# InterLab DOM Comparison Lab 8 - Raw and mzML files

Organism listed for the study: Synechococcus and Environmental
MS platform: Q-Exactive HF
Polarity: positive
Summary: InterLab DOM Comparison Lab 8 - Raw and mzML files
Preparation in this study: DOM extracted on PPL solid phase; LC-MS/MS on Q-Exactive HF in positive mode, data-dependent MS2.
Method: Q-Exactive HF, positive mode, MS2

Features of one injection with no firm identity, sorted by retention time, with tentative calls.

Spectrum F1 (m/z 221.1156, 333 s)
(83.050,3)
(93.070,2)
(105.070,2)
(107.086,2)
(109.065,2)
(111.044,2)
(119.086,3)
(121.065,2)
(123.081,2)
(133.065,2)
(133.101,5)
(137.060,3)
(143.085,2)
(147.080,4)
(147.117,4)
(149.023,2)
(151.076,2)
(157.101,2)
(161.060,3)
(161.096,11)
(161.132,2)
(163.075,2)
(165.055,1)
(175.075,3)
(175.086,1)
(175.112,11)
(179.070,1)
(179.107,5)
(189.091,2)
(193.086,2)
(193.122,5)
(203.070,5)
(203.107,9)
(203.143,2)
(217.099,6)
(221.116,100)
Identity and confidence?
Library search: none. No formula scored well. Losses from the precursor: H2O to 203.107, C2H2O to 179.107, CH2O2 to 175.112, C2H4O2 to 161.096. By mass alone: 161.096 C11H13O+, 147.117 C11H15+, 143.085 C11H11+, 133.101 C10H13+, 123.081 C8H11O+, 121.065 C8H9O+, 119.086 C9H11+, 111.044 C6H7O2+, 109.065 C7H9O+, 107.086 C8H11+, 105.070 C8H9+, 93.070 C7H9+, 83.050 C5H7O+.

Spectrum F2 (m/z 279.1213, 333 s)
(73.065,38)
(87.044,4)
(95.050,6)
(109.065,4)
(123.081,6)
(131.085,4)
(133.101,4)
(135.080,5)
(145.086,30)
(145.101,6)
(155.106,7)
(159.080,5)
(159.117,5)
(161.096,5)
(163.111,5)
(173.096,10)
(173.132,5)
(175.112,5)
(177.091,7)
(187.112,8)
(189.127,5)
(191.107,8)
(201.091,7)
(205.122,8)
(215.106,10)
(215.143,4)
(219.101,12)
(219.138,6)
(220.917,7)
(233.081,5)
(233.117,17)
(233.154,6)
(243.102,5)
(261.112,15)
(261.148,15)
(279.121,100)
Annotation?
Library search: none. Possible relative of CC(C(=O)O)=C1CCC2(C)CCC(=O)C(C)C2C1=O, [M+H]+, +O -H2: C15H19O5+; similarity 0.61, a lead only. Candidate ion formulas, none certain: C10H20ClN4O3+ (score 0.13, explains 69%). Losses from the precursor: H2O to 261.112, CH2O2 to 233.117, C2H4O2 to 219.101, CH2O2 + H2O to 215.106. By mass alone: 173.132 C13H17+, 161.096 C11H13O+, 159.117 C12H15+, 159.080 C11H11O+, 155.106 C9H15O2+, 145.101 C11H13+, 145.086 C7H13O3+, 135.080 C9H11O+, 133.101 C10H13+, 131.085 C10H11+, 123.081 C8H11O+, 109.065 C7H9O+, 95.050 C6H7O+, 87.044 C4H7O2+, 73.065 C4H9O+.

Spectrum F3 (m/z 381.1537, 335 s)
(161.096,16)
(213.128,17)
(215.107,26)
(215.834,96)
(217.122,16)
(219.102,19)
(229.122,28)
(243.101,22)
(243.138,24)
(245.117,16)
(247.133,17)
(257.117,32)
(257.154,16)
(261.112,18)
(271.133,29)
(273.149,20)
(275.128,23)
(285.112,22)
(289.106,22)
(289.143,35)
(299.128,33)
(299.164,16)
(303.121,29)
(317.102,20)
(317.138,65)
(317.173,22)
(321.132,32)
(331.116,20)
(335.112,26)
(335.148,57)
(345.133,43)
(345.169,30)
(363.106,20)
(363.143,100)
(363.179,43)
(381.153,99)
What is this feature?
C19H25O8+; most likely C19H24O8 as [M+H]+. No structure assigned.
Annotated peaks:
161.096 C11H13O+
213.128 C15H17O+ (loss of C4H8O7)
215.107 C14H15O2+ (loss of C5H10O6)
217.122 C14H17O2+ (loss of C5H8O6)
219.102 C13H15O3+ (loss of C6H10O5)
229.122 C15H17O2+ (loss of C4H8O6)
243.138 C16H19O2+ (loss of C3H6O6)
245.117 C15H17O3+ (loss of C4H8O5)
247.133 C15H19O3+ (loss of C4H6O5)
257.117 C16H17O3+ (loss of C3H8O5)
257.154 C17H21O2+ (loss of C2H4O6)
261.112 C15H17O4+ (loss of C4H8O4)
271.133 C17H19O3+ (loss of C2H6O5)
273.149 C17H21O3+ (loss of C2H4O5)
275.128 C16H19O4+ (loss of C3H6O4)
285.112 C17H17O4+ (loss of C2H8O4)
299.128 C18H19O4+ (loss of CH6O4)
317.102 C17H17O6+ (loss of C2H8O2)
317.138 C18H21O5+ (loss of CH2O2 + H2O)
345.133 C19H21O6+ (loss of 2 H2O)
381.153 C19H25O8+ precursor

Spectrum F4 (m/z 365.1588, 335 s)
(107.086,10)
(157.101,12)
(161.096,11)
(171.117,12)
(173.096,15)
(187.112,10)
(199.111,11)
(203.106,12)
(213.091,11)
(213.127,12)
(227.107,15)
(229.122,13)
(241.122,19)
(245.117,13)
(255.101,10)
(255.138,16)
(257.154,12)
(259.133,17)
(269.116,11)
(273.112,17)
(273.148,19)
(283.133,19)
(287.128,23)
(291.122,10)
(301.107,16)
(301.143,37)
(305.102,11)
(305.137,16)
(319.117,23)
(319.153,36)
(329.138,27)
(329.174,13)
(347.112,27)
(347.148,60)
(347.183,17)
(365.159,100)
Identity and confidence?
C19H25O7+; most likely C19H24O7 as [M+H]+. No structure assigned.
Annotated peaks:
107.086 C8H11+
157.101 C12H13+
161.096 C11H13O+
171.117 C13H15+ (loss of C6H10O7)
173.096 C12H13O+ (loss of C7H12O6)
187.112 C13H15O+ (loss of C6H10O6)
199.111 C14H15O+ (loss of C5H10O6)
203.106 C13H15O2+ (loss of C6H10O5)
213.091 C14H13O2+ (loss of C5H12O5)
213.127 C15H17O+ (loss of C4H8O6)
227.107 C15H15O2+ (loss of C4H10O5)
241.122 C16H17O2+ (loss of C3H8O5)
245.117 C15H17O3+ (loss of C4H8O4)
255.101 C16H15O3+ (loss of C3H10O4)
255.138 C17H19O2+ (loss of C2H6O5)
257.154 C17H21O2+ (loss of C2H4O5)
259.133 C16H19O3+ (loss of C3H6O4)
273.112 C16H17O4+ (loss of C3H8O3)
283.133 C18H19O3+ (loss of CH6O4)
287.128 C17H19O4+ (loss of C2H6O3)
301.107 C17H17O5+ (loss of C2H8O2)
301.143 C18H21O4+ (loss of CH2O2 + H2O)
305.102 C16H17O6+ (loss of C3H8O)
319.117 C17H19O6+ (loss of C2H6O)
365.159 C19H25O7+ precursor

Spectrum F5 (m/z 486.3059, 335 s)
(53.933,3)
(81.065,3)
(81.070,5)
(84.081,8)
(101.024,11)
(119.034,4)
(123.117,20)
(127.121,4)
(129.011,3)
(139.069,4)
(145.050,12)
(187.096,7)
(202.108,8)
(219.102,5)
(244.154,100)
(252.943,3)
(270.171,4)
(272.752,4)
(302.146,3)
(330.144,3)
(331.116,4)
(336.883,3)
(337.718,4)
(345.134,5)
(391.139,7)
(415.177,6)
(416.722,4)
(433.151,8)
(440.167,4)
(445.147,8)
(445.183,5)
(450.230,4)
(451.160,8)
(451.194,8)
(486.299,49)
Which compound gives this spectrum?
Best ion formula, uncertain: C25H44NO8+.
Ranked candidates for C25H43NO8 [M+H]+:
CC(C)OC(=O)CCC(=O)OCCN1C(C)(C)CC(OC(=O)CCC(=O)OC(C)C)CC1(C)C (in silico) (11%)
other (89%)
Annotated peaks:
81.070 C6H9+
84.081 C5H10N+
101.024 C4H5O3+
119.034 C4H7O4+
123.117 C9H15+
145.050 C6H9O4+
187.096 C9H15O4+
202.108 C9H16NO4+
219.102 C13H15O3+
244.154 C12H22NO4+
270.171 C14H24NO4+

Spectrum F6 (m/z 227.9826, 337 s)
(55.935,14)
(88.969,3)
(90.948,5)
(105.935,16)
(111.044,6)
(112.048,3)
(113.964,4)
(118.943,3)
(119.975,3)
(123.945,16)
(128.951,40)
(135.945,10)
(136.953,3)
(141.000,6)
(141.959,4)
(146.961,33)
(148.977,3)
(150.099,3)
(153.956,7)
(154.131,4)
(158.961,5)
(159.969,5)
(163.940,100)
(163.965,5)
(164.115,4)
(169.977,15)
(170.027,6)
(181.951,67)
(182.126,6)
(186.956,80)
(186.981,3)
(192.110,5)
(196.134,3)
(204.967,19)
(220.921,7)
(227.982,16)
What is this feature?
Reads as inorganic or metal-containing ion.

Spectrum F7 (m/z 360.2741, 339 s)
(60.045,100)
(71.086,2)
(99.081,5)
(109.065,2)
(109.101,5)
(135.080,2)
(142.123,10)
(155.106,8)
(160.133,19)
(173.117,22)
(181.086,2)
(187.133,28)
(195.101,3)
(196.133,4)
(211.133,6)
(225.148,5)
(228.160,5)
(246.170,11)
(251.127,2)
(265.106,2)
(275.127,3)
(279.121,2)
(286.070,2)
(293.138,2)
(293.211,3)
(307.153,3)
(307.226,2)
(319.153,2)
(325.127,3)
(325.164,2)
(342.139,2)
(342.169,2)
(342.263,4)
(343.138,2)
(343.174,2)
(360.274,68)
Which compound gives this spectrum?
C19H38NO5+; most likely C19H37NO5 as [M+H]+. No structure assigned.
Annotated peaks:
60.045 C2H6NO+
99.081 C6H11O+
109.101 C8H13+
142.123 C8H16NO+
155.106 C9H15O2+
160.133 C8H18NO2+
173.117 C9H17O3+ (loss of C10H21NO2)
187.133 C10H19O3+ (loss of C9H19NO2)
196.133 C11H18NO2+ (loss of C8H20O3)
228.160 C12H22NO3+ (loss of C7H16O2)
246.170 C12H24NO4+ (loss of C7H14O)
360.274 C19H38NO5+ precursor

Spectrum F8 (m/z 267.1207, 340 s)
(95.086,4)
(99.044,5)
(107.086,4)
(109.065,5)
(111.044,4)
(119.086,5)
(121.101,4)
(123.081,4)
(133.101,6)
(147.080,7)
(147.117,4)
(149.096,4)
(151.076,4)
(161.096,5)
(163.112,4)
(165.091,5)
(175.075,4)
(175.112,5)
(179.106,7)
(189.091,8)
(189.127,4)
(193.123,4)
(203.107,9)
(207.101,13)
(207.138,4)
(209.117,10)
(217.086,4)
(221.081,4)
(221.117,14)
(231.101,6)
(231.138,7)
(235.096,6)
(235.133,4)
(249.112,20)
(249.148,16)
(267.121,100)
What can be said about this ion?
Best ion formula, uncertain: C12H20NaO5+. This ion alone may not settle the call.
Annotated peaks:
95.086 C7H11+ (loss of C5H9NaO5)
99.044 C5H7O2+ (loss of C7H13NaO3)
107.086 C8H11+ (loss of C4H9NaO5)
109.065 C7H9O+ (loss of C5H11NaO4)
111.044 C6H7O2+ (loss of C6H13NaO3)
119.086 C9H11+ (loss of C3H9NaO5)
121.101 C9H13+ (loss of C3H7NaO5)
123.081 C8H11O+ (loss of C4H9NaO4)
133.101 C10H13+ (loss of C2H7NaO5)
147.080 C10H11O+ (loss of C2H9NaO4)
147.117 C11H15+ (loss of CH5NaO5)
149.096 C10H13O+ (loss of C2H7NaO4)
151.076 C9H11O2+ (loss of C3H9NaO3)
161.096 C11H13O+ (loss of CH7NaO4)
163.112 C11H15O+ (loss of CH5NaO4)
165.091 C10H13O2+ (loss of C2H7NaO3)
175.075 C11H11O2+ (loss of CH9NaO3)
175.112 C12H15O+ (loss of H5NaO4)
179.106 C11H15O2+ (loss of CH5NaO3)
189.091 C12H13O2+ (loss of H7NaO3)
193.123 C12H17O2+ (loss of H3NaO3)
207.101 C12H15O3+ (loss of H5NaO2)
209.117 C12H17O3+ (loss of H3NaO2)
267.121 C12H20NaO5+ precursor

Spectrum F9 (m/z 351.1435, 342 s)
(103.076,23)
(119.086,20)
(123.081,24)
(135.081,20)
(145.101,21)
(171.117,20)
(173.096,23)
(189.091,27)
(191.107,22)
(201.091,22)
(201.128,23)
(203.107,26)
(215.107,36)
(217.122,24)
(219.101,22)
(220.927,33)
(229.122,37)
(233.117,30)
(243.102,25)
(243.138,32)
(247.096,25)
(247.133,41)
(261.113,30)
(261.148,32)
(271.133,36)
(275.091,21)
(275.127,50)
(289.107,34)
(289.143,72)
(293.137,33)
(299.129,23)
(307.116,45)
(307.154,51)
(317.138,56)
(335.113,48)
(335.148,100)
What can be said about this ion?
Best ion formula, uncertain: C18H23O7+.
Annotated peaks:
103.076 C5H11O2+
119.086 C9H11+
123.081 C8H11O+
135.081 C9H11O+
145.101 C11H13+
171.117 C13H15+ (loss of C5H8O7)
173.096 C12H13O+ (loss of C6H10O6)
189.091 C12H13O2+ (loss of C6H10O5)
191.107 C12H15O2+ (loss of C6H8O5)
201.091 C13H13O2+ (loss of C5H10O5)
201.128 C14H17O+ (loss of C4H6O6)
203.107 C13H15O2+ (loss of C5H8O5)
215.107 C14H15O2+ (loss of C4H8O5)
217.122 C14H17O2+ (loss of C4H6O5)
219.101 C13H15O3+ (loss of C5H8O4)
229.122 C15H17O2+ (loss of C3H6O5)
233.117 C14H17O3+ (loss of C4H6O4)
243.102 C15H15O3+ (loss of C3H8O4)
243.138 C16H19O2+ (loss of C2H4O5)
247.096 C14H15O4+ (loss of C4H8O3)
247.133 C15H19O3+ (loss of C3H4O4)
261.113 C15H17O4+ (loss of C3H6O3)
261.148 C16H21O3+ (loss of C2H2O4)
271.133 C17H19O3+ (loss of CH4O4)
275.091 C15H15O5+ (loss of C3H8O2)
275.127 C16H19O4+ (loss of C2H4O3)
289.107 C16H17O5+ (loss of C2H6O2)
289.143 C17H21O4+ (loss of CH2O3)
307.154 C17H23O5+ (loss of CO2)
335.113 C17H19O7+ (loss of CH4)

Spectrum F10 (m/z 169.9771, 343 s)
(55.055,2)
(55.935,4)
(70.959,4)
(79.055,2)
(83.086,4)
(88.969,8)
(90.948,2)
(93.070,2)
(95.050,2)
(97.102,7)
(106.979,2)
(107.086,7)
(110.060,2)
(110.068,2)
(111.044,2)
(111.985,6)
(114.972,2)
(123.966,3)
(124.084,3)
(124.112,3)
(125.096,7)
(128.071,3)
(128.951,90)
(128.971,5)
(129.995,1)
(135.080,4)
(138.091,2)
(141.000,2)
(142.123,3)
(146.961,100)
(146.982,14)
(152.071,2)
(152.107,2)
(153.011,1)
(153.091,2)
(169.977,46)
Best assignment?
Reads as inorganic or metal-containing ion.

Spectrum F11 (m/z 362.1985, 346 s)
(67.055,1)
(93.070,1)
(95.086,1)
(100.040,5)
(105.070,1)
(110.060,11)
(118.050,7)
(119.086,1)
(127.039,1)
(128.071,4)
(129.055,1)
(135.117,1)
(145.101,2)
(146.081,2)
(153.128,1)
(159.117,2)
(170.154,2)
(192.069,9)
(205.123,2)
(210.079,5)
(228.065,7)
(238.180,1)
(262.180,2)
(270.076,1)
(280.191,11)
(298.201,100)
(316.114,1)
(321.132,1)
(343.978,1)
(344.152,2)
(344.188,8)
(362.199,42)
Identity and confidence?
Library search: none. Candidate ion formulas, none certain: C17H32NO5S+ (score 0.12, explains 82%). By mass alone: 118.050 C4H8NO3+, 110.060 C6H8NO+.

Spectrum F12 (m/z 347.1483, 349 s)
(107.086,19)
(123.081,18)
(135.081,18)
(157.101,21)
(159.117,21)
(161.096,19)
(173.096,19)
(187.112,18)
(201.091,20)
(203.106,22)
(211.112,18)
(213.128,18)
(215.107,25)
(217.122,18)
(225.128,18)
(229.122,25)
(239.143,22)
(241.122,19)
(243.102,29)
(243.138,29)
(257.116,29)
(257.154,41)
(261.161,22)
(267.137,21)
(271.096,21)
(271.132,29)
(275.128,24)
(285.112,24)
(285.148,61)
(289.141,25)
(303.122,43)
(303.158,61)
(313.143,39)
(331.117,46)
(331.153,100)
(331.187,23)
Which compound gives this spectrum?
Ion formula C19H23O6+; adduct and structure open.
Annotated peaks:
107.086 C8H11+
123.081 C8H11O+
135.081 C9H11O+
157.101 C12H13+ (loss of C7H10O6)
159.117 C12H15+ (loss of C7H8O6)
161.096 C11H13O+ (loss of C8H10O5)
173.096 C12H13O+ (loss of C7H10O5)
187.112 C13H15O+ (loss of C6H8O5)
201.091 C13H13O2+ (loss of C6H10O4)
203.106 C13H15O2+ (loss of C6H8O4)
211.112 C15H15O+ (loss of C4H8O5)
213.128 C15H17O+ (loss of C4H6O5)
215.107 C14H15O2+ (loss of C5H8O4)
217.122 C14H17O2+ (loss of C5H6O4)
225.128 C16H17O+ (loss of C3H6O5)
229.122 C15H17O2+ (loss of C4H6O4)
239.143 C17H19O+ (loss of C2H4O5)
241.122 C16H17O2+ (loss of C3H6O4)
243.102 C15H15O3+ (loss of C4H8O3)
243.138 C16H19O2+ (loss of C3H4O4)
257.154 C17H21O2+ (loss of C2H2O4)
267.137 C18H19O2+ (loss of CH4O4)
271.096 C16H15O4+ (loss of C3H8O2)
271.132 C17H19O3+ (loss of C2H4O3)
275.128 C16H19O4+ (loss of C3H4O2)
285.112 C17H17O4+ (loss of C2H6O2)
285.148 C18H21O3+ (loss of CH2O3)

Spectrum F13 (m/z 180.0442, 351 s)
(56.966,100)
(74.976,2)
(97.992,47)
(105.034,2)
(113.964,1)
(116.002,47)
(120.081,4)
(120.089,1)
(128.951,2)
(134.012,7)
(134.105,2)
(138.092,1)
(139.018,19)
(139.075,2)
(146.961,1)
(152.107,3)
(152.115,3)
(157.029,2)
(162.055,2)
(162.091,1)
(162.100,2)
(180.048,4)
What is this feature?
Likely calcium adduct ion: CaC6H10N3O+.

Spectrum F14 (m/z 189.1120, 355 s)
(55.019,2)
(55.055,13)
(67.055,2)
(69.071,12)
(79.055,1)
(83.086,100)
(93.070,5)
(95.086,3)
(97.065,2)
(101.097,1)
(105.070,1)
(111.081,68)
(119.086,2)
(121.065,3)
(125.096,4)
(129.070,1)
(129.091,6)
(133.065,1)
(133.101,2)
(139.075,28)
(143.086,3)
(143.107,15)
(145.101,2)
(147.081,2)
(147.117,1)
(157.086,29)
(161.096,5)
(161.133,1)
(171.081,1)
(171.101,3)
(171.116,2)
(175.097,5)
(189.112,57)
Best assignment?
[M+H]+ of C9H16O4; best candidate, uncertain: Suberic acid monomethyl ester, COC(=O)CCCCCCC(=O)O.
Ranked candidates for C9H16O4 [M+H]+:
Suberic acid monomethyl ester, COC(=O)CCCCCCC(=O)O (57%)
Azelaic acid, O=C(O)CCCCCCCC(=O)O (10%)
other (33%)
Annotated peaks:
55.055 C4H7+ (loss of C5H10O4)
69.071 C5H9+ (loss of C4H8O4)
83.086 C6H11+ (loss of C3H6O4)
93.070 C7H9+ (loss of C2H8O4)
111.081 C7H11O+ (loss of C2H6O3)
129.091 C7H13O2+ (loss of C2H4O2)
139.075 C8H11O2+ (loss of CH6O2)
143.107 C8H15O2+ (loss of CH2O2)
157.086 C8H13O3+ (loss of CH4O)
175.097 C8H15O4+ (loss of CH2)
189.112 C9H17O4+ precursor

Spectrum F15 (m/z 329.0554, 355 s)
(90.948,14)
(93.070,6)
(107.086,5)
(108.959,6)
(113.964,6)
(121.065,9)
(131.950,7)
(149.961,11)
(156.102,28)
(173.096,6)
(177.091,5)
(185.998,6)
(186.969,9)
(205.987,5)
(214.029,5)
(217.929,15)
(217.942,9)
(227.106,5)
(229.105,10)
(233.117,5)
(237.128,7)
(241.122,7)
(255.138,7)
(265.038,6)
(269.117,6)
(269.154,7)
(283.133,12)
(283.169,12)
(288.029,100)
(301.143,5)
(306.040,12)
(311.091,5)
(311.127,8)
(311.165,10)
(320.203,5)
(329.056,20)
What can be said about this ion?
Reads as inorganic or metal-containing ion. A better scan would help confirm this.

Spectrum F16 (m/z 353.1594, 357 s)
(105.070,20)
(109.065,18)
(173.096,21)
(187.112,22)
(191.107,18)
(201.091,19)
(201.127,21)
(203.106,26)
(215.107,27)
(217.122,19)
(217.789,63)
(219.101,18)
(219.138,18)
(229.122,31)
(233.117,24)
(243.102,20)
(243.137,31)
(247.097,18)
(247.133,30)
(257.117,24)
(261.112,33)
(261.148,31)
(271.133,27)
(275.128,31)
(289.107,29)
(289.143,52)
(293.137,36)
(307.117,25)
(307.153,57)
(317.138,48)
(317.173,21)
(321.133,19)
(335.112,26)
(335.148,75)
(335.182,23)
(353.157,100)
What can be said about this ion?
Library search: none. No formula scored well. Losses from the precursor: 2 H2O to 317.138, C2H6O to 307.117, CH2O2 + H2O to 289.143, C6H12O6 to 173.096. By mass alone: 109.065 C7H9O+, 105.070 C8H9+.
